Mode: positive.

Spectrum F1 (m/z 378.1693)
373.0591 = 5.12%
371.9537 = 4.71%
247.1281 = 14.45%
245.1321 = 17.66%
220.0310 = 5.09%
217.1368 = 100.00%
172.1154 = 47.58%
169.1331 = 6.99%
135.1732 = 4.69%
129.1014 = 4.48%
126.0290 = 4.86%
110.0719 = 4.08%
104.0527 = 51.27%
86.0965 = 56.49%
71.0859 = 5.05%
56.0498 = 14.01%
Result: Tentatively Met-Leu-Asp, CSCCC(N)C(=O)NC(CC(C)C)C(=O)NC(CC(=O)O)C(=O)O or a related isomer (C15H27N3O6S, [M+H]+). Class: Polypeptides. (p = 0.50). RT = 65 s.
Peak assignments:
- m/z 56.0498 C3H6N+
- m/z 71.0859 C5H11+
- m/z 86.0965 C5H12N+
- m/z 104.0527 C4H10NS+
- m/z 110.0719 C5H8N3+
- m/z 126.0290 C4H4N3O2+
- m/z 129.1014 C6H13N2O+
- m/z 169.1331 C9H17N2O+
- m/z 172.1154 C9H18NS+
- m/z 217.1368 C10H21N2OS+ (C5H7NO5 lost)
- m/z 245.1321 C11H21N2O2S+ (C4H7NO4 lost)
- m/z 247.1281 C10H19N2O5+ (C5H9NOS lost)
Possible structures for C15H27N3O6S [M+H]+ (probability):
- 0.13 Met-Leu-Asp, CSCCC(N)C(=O)NC(CC(C)C)C(=O)NC(CC(=O)O)C(=O)O
- 0.06 Met-Ile-Asp, CCC(C)C(NC(=O)C(N)CCSC)C(=O)NC(CC(=O)O)C(=O)O
- 0.81 something else

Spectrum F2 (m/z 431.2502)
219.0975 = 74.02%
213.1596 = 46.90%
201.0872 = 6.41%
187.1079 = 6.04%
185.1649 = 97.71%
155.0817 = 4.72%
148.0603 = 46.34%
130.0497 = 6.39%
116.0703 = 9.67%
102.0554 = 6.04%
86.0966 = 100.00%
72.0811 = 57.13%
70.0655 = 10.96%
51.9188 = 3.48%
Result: Tentatively CCC(C)C(N)C(=O)NC(C(=O)NC(C)C(=O)NC(CCC(=O)O)C(=O)O)C(C)C or a related isomer (C19H34N4O7, [M+H]+). (p = 0.51). RT = 53 s.
Peak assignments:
- m/z 70.0655 C4H8N+
- m/z 72.0811 C4H10N+
- m/z 86.0966 C5H12N+
- m/z 102.0554 C4H8NO2+
- m/z 116.0703 C5H10NO2+
- m/z 130.0497 C5H8NO3+
- m/z 148.0603 C5H10NO4+
- m/z 155.0817 C7H11N2O2+
- m/z 185.1649 C10H21N2O+
- m/z 187.1079 C8H15N2O3+
- m/z 201.0872 C8H13N2O4+
- m/z 213.1596 C11H21N2O2+
- m/z 219.0975 C8H15N2O5+

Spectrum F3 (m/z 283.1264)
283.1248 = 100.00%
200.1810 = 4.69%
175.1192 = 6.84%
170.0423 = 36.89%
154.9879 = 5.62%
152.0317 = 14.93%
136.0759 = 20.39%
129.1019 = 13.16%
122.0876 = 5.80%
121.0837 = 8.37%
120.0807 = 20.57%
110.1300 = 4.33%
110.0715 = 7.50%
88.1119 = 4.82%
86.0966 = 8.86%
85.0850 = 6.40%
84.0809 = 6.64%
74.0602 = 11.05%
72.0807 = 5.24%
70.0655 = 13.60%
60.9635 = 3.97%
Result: Ion formula probably C11H20N2NaO5+. Another ion of the same compound would help confirm this. (p = 0.83). RT = 28 s.
Peak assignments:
- m/z 70.0655 C4H8N+
- m/z 72.0807 C4H10N+
- m/z 74.0602 C3H8NO+
- m/z 84.0809 C5H10N+ (C6H10NNaO5 lost)
- m/z 86.0966 C5H12N+ (C6H8NNaO5 lost)
- m/z 88.1119 C5H14N+ (C6H6NNaO5 lost)
- m/z 120.0807 C8H10N+ (C3H10NNaO5 lost)
- m/z 129.1019 C6H13N2O+ (C5H7NaO4 lost)
- m/z 136.0759 C8H10NO+ (C3H10NNaO4 lost)
- m/z 152.0317 C5H7NNaO3+ (C6H13NO2 lost)
- m/z 170.0423 C5H9NNaO4+ (C6H11NO lost)
- m/z 283.1248 C11H20N2NaO5+ (precursor)

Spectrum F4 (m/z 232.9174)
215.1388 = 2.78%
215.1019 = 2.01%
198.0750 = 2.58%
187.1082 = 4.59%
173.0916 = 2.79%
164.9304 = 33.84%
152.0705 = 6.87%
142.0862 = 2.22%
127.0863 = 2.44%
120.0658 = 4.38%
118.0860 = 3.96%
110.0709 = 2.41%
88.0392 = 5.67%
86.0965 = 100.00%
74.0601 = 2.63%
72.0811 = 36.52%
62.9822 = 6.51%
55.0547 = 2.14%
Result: Unknown. RT = 23 s

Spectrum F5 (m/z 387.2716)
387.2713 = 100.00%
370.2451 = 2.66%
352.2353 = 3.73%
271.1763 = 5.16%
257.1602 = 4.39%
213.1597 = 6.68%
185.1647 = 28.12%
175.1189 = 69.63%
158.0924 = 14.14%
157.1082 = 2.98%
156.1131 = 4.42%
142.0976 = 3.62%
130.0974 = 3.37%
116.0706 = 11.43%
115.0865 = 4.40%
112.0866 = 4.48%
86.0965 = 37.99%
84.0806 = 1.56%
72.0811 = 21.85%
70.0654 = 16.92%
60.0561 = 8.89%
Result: Tentatively VIR, CCC(C)C(NC(=O)C(N)C(C)C)C(=O)NC(CCCN=C(N)N)C(=O)O or a related isomer (C17H34N6O4, [M+H]+). (p = 0.52). RT = 31 s.
Peak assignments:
- m/z 70.0654 C4H8N+
- m/z 72.0811 C4H10N+
- m/z 86.0965 C5H12N+
- m/z 112.0866 C5H10N3+
- m/z 115.0865 C5H11N2O+
- m/z 116.0706 C5H10NO2+
- m/z 130.0974 C5H12N3O+
- m/z 142.0976 C6H12N3O+
- m/z 156.1131 C7H14N3O+
- m/z 157.1082 C6H13N4O+
- m/z 158.0924 C6H12N3O2+
- m/z 175.1189 C6H15N4O2+
- m/z 185.1647 C10H21N2O+
- m/z 213.1597 C11H21N2O2+ (C6H14N4O2 lost)
- m/z 257.1602 C11H21N4O3+ (C6H14N2O lost)
- m/z 271.1763 C12H23N4O3+ (C5H12N2O lost)
- m/z 352.2353 C17H30N5O3+ (H2O + NH3 lost)
- m/z 387.2713 C17H35N6O4+ (precursor)
Possible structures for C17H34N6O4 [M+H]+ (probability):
- 0.18 VIR, CCC(C)C(NC(=O)C(N)C(C)C)C(=O)NC(CCCN=C(N)N)C(=O)O
- 0.10 valylleucylarginine, CC(C)CC(NC(=O)C(N)C(C)C)C(=O)NC(CCCN=C(N)N)C(=O)O
- 0.72 something else

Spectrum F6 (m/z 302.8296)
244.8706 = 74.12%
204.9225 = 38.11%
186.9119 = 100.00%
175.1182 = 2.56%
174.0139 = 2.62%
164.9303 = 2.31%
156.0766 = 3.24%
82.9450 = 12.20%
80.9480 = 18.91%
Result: Likely inorganic or metal-containing ion. (p = 0.80). RT = 21 s

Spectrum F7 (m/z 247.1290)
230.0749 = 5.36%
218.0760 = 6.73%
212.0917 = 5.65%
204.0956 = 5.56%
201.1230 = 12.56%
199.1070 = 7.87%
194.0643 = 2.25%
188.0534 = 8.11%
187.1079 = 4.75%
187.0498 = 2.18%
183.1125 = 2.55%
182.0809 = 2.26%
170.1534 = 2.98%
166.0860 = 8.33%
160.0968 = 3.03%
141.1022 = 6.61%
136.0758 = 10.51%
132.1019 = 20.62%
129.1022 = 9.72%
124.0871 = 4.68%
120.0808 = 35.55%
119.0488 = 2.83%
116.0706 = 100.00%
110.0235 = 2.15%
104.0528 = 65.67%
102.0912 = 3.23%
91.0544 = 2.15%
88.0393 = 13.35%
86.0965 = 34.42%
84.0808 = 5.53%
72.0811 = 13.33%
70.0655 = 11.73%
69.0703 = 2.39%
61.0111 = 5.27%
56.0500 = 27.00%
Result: Tentatively Asp-Ile, CCC(C)C(NC(=O)C(N)CC(=O)O)C(=O)O or a related isomer (C10H18N2O5, [M+H]+). (p = 0.60). RT = 49 s.
Peak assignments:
- m/z 56.0500 C3H6N+ (C7H13NO5 lost)
- m/z 70.0655 C4H8N+ (C6H11NO5 lost)
- m/z 72.0811 C4H10N+ (C6H9NO5 lost)
- m/z 84.0808 C5H10N+ (C5H9NO5 lost)
- m/z 86.0965 C5H12N+ (C5H7NO5 lost)
- m/z 88.0393 C3H6NO2+ (C7H13NO3 lost)
- m/z 116.0706 C5H10NO2+ (C5H9NO3 lost)
- m/z 120.0808 C8H10N+ (C2H9NO5 lost)
- m/z 129.1022 C6H13N2O+ (C4H6O4 lost)
- m/z 132.1019 C6H14NO2+ (C4H5NO3 lost)
- m/z 136.0758 C8H10NO+ (C2H9NO4 lost)
- m/z 141.1022 C7H13N2O+ (C3H6O4 lost)
- m/z 166.0860 C9H12NO2+ (CH7NO3 lost)
- m/z 187.1079 C8H15N2O3+ (C2H4O2 lost)
- m/z 199.1070 C9H15N2O3+ (CH4O2 lost)
- m/z 201.1230 C9H17N2O3+ (CH2O2 lost)
- m/z 212.0917 C10H14NO4+ (H2O + NH3 lost)
Possible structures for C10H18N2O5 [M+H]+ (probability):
- 0.60 Asp-Ile, CCC(C)C(NC(=O)C(N)CC(=O)O)C(=O)O
- 0.11 aspartylleucine, CC(C)CC(NC(=O)C(N)CC(=O)O)C(=O)O
- 0.29 something else

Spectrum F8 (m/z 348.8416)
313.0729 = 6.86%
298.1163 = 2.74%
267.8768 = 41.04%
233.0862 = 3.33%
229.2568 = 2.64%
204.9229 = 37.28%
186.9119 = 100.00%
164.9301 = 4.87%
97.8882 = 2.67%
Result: Likely inorganic or metal-containing ion. (p = 0.65). RT = 22 s

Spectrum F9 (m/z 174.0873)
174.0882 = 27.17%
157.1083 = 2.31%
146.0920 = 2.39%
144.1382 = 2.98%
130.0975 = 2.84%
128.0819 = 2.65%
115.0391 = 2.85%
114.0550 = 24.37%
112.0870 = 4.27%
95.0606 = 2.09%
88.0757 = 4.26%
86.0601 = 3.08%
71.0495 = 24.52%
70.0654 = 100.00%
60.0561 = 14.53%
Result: Tentatively 2-oxoarginine, N=C(N)NCCCC(=O)C(=O)O or a related isomer (C6H11N3O3, [M+H]+). (p = 0.51). RT = 50 s.
Peak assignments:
- m/z 70.0654 C4H8N+ (C2H4N2O3 lost)
- m/z 71.0495 C4H7O+ (C2H5N3O2 lost)
- m/z 88.0757 C4H10NO+ (C2H2N2O2 lost)
- m/z 112.0870 C5H10N3+ (CH2O3 lost)
- m/z 114.0550 C5H8NO2+ (CH4N2O lost)
- m/z 174.0882 C6H12N3O3+ (precursor)
Possible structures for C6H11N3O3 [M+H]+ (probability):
- 0.39 2-oxoarginine, N=C(N)NCCCC(=O)C(=O)O
- 0.61 something else

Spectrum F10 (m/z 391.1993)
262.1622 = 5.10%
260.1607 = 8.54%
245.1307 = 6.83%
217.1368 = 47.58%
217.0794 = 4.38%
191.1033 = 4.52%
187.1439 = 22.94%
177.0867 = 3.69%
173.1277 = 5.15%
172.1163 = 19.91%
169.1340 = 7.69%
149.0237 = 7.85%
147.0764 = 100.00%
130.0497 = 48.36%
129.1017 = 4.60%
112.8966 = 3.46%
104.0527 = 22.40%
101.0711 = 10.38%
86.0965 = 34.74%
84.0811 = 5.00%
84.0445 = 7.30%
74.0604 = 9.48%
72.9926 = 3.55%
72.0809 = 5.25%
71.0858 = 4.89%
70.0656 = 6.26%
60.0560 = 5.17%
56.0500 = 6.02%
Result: Low-mass fragments fit 169.1340 C9H17N2O+, 147.0764 C5H11N2O3+, 130.0497 C5H8NO3+, 101.0711 C4H9N2O+, 86.0965 C5H12N+, 84.0445 C4H6NO+, 74.0604 C3H8NO+, 72.0809 C4H10N+, 70.0656 C4H8N+, 56.0500 C3H6N+. RT = 46 s

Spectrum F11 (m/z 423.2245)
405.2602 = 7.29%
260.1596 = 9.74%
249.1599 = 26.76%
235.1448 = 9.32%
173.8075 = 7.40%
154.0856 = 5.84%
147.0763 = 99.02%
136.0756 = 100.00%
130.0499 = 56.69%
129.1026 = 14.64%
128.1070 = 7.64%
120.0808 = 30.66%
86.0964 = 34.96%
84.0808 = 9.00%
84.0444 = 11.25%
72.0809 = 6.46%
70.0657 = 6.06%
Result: Tentatively Tyr-Leu-Gln, CC(C)CC(NC(=O)C(N)Cc1ccc(O)cc1)C(=O)NC(CCC(N)=O)C(=O)O or a related isomer (C20H30N4O6, [M+H]+). Class: Polypeptides. (p = 0.52). RT = 55 s.
Peak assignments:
- m/z 70.0657 C4H8N+
- m/z 72.0809 C4H10N+
- m/z 84.0444 C4H6NO+
- m/z 84.0808 C5H10N+
- m/z 86.0964 C5H12N+
- m/z 120.0808 C8H10N+
- m/z 128.1070 C7H14NO+
- m/z 129.1026 C6H13N2O+
- m/z 130.0499 C5H8NO3+
- m/z 136.0756 C8H10NO+
- m/z 147.0763 C5H11N2O3+
- m/z 154.0856 C8H12NO2+
- m/z 235.1448 C13H19N2O2+ (C7H12N2O4 lost)
- m/z 249.1599 C14H21N2O2+ (C6H10N2O4 lost)
- m/z 260.1596 C11H22N3O4+ (C9H9NO2 lost)
Possible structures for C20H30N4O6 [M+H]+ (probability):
- 0.18 Tyr-Leu-Gln, CC(C)CC(NC(=O)C(N)Cc1ccc(O)cc1)C(=O)NC(CCC(N)=O)C(=O)O
- 0.82 something else

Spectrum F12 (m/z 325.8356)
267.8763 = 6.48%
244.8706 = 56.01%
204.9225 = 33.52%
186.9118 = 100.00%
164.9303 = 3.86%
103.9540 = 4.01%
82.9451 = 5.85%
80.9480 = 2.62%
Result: Likely inorganic or metal-containing ion. (p = 0.65). RT = 21 s

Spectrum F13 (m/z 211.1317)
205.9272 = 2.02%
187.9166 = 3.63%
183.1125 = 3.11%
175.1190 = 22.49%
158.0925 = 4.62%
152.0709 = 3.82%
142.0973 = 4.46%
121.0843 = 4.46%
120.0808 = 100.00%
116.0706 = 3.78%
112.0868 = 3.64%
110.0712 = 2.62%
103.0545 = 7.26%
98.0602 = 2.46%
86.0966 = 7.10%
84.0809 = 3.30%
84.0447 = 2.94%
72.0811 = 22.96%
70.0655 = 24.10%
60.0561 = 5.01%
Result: Low-mass fragments fit 86.0966 C5H12N+, 72.0811 C4H10N+. RT = 42 s

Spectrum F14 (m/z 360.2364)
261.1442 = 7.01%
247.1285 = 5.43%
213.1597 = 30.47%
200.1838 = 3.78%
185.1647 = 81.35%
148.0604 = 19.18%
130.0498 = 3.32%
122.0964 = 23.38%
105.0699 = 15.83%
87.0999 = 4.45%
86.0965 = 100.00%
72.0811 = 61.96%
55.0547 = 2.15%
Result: Ion formula probably C18H34NO6+. This scan alone may not settle the call. (p = 0.72). RT = 45 s.
Peak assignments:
- m/z 105.0699 C8H9+

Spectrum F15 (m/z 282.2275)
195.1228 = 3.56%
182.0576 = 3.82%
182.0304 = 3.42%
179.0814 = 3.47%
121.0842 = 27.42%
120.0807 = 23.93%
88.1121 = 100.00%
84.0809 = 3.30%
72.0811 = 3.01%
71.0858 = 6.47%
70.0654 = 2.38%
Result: Low-mass fragments fit 88.1121 C5H14N+, 71.0858 C5H11+. RT = 32 s

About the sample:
Source given for the study: environmental samples
Instrument: Q Exactive
Study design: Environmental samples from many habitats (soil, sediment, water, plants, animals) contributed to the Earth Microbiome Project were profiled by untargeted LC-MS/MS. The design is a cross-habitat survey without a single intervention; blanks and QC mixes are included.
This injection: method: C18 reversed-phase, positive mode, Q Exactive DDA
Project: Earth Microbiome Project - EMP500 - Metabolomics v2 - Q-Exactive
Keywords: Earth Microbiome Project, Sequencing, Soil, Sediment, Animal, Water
